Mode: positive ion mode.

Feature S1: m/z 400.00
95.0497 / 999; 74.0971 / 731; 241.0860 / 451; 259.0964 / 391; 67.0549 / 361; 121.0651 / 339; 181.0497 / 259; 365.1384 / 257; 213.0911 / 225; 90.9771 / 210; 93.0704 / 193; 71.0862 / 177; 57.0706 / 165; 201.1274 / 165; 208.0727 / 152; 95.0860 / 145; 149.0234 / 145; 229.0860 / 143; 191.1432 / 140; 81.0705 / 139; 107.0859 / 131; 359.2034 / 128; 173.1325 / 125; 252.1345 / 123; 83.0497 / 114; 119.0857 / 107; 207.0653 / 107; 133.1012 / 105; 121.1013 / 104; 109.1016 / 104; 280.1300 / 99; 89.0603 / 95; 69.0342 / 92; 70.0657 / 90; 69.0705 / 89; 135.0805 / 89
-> Small ions: 173.1325 C13H17+, 135.0805 C9H11O+, 133.1012 C10H13+, 121.1013 C9H13+, 121.0651 C8H9O+, 119.0857 C9H11+, 109.1016 C8H13+, 107.0859 C8H11+, 95.0860 C7H11+, 95.0497 C6H7O+, 93.0704 C7H9+, 89.0603 C4H9O2+, 83.0497 C5H7O+, 81.0705 C6H9+, 74.0971 C4H12N+, 71.0862 C5H11+, 70.0657 C4H8N+, 69.0705 C5H9+. Retention time: 9.3 min.

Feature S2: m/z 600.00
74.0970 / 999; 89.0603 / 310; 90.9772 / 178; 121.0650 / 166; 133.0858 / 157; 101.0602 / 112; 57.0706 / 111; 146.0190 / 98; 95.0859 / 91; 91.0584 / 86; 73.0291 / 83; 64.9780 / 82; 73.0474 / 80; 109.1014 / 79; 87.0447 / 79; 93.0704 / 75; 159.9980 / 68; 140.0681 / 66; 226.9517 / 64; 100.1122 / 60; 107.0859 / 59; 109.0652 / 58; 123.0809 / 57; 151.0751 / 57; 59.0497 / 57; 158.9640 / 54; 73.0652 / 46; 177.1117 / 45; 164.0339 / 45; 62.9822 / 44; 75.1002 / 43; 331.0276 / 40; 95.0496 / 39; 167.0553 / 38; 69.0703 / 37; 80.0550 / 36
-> Small ions: 133.0858 C6H13O3+, 123.0809 C8H11O+, 121.0650 C8H9O+, 109.1014 C8H13+, 109.0652 C7H9O+, 107.0859 C8H11+, 101.0602 C5H9O2+, 100.1122 C6H14N+, 95.0859 C7H11+, 93.0704 C7H9+, 89.0603 C4H9O2+, 87.0447 C4H7O2+, 74.0970 C4H12N+, 59.0497 C3H7O+. Retention time: 9.3 min.

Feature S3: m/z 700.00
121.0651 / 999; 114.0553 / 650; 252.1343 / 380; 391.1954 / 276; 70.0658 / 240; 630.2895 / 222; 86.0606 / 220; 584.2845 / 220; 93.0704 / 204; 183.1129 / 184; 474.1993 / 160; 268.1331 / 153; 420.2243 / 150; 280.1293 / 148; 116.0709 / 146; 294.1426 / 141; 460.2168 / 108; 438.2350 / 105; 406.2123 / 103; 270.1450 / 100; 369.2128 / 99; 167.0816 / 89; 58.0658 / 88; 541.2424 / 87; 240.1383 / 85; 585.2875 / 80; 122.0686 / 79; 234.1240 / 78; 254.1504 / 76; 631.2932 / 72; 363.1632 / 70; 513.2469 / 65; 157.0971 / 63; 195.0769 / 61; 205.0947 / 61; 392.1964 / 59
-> Small ions: 167.0816 C8H11N2O2+, 157.0971 C7H13N2O2+, 121.0651 C8H9O+, 116.0709 C5H10NO2+, 114.0553 C5H8NO2+, 93.0704 C7H9+, 86.0606 C4H8NO+, 70.0658 C4H8N+. Retention time: 9.3 min.

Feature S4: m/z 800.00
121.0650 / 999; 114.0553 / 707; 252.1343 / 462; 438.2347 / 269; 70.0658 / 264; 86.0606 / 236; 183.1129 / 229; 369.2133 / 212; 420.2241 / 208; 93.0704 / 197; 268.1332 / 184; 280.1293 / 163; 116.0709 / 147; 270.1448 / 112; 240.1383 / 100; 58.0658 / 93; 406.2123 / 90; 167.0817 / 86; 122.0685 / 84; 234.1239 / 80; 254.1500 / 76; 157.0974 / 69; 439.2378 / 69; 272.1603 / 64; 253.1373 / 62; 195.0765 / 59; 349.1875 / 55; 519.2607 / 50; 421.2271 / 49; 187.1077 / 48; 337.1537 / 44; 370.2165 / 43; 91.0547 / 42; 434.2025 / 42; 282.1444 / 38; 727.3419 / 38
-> Small ions: 167.0817 C8H11N2O2+, 157.0974 C7H13N2O2+, 121.0650 C8H9O+, 116.0709 C5H10NO2+, 114.0553 C5H8NO2+, 93.0704 C7H9+, 86.0606 C4H8NO+, 70.0658 C4H8N+. Retention time: 9.3 min.

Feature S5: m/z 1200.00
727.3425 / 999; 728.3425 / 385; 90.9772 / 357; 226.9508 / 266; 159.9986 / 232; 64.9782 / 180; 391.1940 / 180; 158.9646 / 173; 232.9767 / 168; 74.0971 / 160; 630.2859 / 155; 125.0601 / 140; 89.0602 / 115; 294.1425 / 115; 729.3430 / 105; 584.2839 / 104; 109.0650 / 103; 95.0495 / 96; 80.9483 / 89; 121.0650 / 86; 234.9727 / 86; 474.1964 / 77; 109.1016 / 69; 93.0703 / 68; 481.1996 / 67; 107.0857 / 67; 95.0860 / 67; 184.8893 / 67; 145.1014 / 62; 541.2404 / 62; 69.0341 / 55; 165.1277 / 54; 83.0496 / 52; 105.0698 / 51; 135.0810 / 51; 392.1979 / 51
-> Small ions: 165.1277 C11H17O+, 145.1014 C11H13+, 135.0810 C9H11O+, 125.0601 C7H9O2+, 121.0650 C8H9O+, 109.1016 C8H13+, 109.0650 C7H9O+, 107.0857 C8H11+, 105.0698 C8H9+, 95.0860 C7H11+, 95.0495 C6H7O+, 93.0703 C7H9+, 89.0602 C4H9O2+, 83.0496 C5H7O+, 74.0971 C4H12N+, 69.0341 C4H5O+. Retention time: 9.3 min.

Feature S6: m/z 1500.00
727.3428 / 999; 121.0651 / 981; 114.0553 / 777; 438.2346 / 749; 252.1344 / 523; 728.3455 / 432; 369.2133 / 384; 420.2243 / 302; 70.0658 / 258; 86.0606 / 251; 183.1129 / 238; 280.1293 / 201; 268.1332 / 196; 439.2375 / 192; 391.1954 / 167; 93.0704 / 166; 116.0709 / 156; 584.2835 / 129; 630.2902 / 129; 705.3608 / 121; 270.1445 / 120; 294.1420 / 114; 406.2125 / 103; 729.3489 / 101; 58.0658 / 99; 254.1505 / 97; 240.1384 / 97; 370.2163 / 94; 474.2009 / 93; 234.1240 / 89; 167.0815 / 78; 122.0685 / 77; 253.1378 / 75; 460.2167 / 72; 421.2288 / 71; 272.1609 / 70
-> Small ions: 167.0815 C8H11N2O2+, 121.0651 C8H9O+, 116.0709 C5H10NO2+, 114.0553 C5H8NO2+, 93.0704 C7H9+, 86.0606 C4H8NO+, 70.0658 C4H8N+. Retention time: 9.3 min.

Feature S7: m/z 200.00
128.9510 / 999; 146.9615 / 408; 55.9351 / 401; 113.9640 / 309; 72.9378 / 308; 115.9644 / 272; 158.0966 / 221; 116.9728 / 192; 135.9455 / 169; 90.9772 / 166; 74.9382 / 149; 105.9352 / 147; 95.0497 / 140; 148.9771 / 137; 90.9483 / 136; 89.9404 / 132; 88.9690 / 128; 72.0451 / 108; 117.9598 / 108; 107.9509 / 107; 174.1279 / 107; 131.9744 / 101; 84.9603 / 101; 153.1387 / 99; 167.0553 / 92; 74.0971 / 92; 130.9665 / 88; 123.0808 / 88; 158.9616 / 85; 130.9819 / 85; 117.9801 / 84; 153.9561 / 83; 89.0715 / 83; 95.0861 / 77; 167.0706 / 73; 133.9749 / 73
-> Reads as inorganic or metal-containing ion. Confidence 0.80. Retention time: 9.3 min.

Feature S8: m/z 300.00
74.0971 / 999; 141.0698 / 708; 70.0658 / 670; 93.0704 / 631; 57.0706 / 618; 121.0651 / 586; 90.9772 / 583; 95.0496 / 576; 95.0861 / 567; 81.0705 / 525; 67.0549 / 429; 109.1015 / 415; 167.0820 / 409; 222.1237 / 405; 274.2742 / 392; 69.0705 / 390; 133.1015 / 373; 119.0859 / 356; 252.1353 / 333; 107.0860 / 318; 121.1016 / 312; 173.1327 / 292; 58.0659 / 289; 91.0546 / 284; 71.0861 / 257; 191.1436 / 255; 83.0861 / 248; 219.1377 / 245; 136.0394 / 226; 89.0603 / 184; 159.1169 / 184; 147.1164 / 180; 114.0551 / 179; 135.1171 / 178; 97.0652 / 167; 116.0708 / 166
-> Small ions: 97.0652 C6H9O+, 95.0861 C7H11+, 95.0496 C6H7O+, 93.0704 C7H9+, 91.0546 C7H7+, 89.0603 C4H9O2+, 83.0861 C6H11+, 81.0705 C6H9+, 74.0971 C4H12N+, 71.0861 C5H11+, 70.0658 C4H8N+, 69.0705 C5H9+. Retention time: 9.3 min.

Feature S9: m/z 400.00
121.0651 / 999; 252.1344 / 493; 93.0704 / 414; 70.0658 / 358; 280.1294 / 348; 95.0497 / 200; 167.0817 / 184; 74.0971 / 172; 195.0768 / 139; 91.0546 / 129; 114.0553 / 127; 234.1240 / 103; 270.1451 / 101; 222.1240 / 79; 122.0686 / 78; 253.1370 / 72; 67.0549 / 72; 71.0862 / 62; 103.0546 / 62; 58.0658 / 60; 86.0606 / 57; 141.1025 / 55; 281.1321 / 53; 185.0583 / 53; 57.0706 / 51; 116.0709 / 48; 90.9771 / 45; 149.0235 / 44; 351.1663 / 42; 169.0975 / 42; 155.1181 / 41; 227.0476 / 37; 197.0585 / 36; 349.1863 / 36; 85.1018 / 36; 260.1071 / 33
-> Small ions: 167.0817 C8H11N2O2+, 141.1025 C7H13N2O+, 121.0651 C8H9O+, 114.0553 C5H8NO2+, 103.0546 C8H7+, 95.0497 C6H7O+, 93.0704 C7H9+, 91.0546 C7H7+, 86.0606 C4H8NO+, 74.0971 C4H12N+. Retention time: 9.3 min.

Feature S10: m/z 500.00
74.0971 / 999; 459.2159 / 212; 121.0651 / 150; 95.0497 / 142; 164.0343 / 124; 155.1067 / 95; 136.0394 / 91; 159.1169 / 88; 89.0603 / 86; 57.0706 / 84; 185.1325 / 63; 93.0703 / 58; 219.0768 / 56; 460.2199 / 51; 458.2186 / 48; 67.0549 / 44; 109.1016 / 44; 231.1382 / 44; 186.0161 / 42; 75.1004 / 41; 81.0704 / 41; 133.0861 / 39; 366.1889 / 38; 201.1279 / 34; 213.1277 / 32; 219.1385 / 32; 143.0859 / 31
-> Small ions: 159.1169 C12H15+, 155.1067 C9H15O2+, 121.0651 C8H9O+, 95.0497 C6H7O+, 93.0703 C7H9+, 89.0603 C4H9O2+, 74.0971 C4H12N+. Retention time: 9.3 min.

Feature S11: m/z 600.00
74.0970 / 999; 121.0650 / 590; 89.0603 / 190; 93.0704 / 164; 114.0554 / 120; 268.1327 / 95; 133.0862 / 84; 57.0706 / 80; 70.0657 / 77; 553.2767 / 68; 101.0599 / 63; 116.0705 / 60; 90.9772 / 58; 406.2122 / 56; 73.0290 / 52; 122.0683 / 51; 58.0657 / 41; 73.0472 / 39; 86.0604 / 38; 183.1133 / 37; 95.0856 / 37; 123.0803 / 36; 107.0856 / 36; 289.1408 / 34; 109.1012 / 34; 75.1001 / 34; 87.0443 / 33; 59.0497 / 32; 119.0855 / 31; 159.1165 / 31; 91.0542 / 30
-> Small ions: 133.0862 C6H13O3+, 121.0650 C8H9O+, 116.0705 C5H10NO2+, 114.0554 C5H8NO2+, 101.0599 C5H9O2+, 93.0704 C7H9+, 89.0603 C4H9O2+, 74.0970 C4H12N+, 73.0290 C3H5O2+, 70.0657 C4H8N+. Retention time: 9.3 min.

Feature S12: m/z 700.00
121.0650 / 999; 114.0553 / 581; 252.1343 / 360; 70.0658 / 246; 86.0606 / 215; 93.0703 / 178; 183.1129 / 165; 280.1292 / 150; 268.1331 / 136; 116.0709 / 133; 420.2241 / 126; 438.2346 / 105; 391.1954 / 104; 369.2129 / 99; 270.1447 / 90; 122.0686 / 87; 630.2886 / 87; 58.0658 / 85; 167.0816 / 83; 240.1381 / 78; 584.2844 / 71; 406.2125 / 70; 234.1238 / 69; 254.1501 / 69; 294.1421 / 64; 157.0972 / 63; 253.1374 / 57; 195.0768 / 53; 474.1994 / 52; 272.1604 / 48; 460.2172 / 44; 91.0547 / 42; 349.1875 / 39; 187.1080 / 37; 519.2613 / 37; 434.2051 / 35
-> Small ions: 167.0816 C8H11N2O2+, 157.0972 C7H13N2O2+, 121.0650 C8H9O+, 116.0709 C5H10NO2+, 114.0553 C5H8NO2+, 93.0703 C7H9+, 86.0606 C4H8NO+, 70.0658 C4H8N+. Retention time: 9.3 min.

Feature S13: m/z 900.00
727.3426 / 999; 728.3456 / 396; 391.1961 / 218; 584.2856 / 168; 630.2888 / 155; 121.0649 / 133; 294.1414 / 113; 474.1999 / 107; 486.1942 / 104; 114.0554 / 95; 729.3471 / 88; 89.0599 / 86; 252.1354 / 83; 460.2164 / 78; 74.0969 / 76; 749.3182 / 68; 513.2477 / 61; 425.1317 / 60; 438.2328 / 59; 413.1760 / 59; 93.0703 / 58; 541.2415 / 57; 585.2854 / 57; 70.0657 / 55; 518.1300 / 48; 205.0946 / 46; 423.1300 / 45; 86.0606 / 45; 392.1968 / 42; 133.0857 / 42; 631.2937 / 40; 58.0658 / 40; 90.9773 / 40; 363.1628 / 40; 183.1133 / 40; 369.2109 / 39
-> Small ions: 121.0649 C8H9O+, 114.0554 C5H8NO2+, 93.0703 C7H9+, 89.0599 C4H9O2+, 74.0969 C4H12N+, 70.0657 C4H8N+. Retention time: 9.3 min.

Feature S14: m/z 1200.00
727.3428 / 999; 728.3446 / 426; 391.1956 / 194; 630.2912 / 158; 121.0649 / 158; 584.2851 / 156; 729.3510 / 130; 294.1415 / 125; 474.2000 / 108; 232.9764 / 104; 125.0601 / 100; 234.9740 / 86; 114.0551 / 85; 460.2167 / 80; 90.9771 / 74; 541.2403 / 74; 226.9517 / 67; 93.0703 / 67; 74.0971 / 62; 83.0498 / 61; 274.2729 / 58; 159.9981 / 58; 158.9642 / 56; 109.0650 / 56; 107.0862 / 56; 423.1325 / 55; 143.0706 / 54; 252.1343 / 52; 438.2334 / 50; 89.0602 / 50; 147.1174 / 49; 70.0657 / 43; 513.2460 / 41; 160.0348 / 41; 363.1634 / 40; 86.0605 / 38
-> Small ions: 143.0706 C7H11O3+, 125.0601 C7H9O2+, 121.0649 C8H9O+, 114.0551 C5H8NO2+, 109.0650 C7H9O+, 107.0862 C8H11+, 93.0703 C7H9+, 89.0602 C4H9O2+, 83.0498 C5H7O+, 74.0971 C4H12N+. Retention time: 9.3 min.

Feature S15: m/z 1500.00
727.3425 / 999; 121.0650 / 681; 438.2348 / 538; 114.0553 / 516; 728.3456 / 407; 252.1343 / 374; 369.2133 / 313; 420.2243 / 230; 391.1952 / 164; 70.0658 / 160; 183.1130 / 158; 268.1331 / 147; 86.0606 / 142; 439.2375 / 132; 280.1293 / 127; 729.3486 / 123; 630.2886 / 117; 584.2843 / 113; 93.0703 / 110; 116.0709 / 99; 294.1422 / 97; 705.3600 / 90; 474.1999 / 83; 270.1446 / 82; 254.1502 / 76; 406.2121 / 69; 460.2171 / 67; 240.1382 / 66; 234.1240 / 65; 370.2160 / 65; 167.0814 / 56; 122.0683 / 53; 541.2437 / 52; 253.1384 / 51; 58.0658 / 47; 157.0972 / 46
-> Small ions: 167.0814 C8H11N2O2+, 121.0650 C8H9O+, 116.0709 C5H10NO2+, 114.0553 C5H8NO2+, 93.0703 C7H9+, 86.0606 C4H8NO+, 70.0658 C4H8N+. Retention time: 9.4 min.

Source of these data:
MS platform: Q Exactive HF
Preparation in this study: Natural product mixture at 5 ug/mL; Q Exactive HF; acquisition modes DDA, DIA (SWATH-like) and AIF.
Run type: standard
Method: data-independent acquisition (DIA/SWATH), Q Exactive HF
Dose: 5 ug/mL
Material: mixture of natural product standards
Dataset: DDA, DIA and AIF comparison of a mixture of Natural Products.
Keywords: DDA MS/MS, DIA, AIF, Natural Products
Accession: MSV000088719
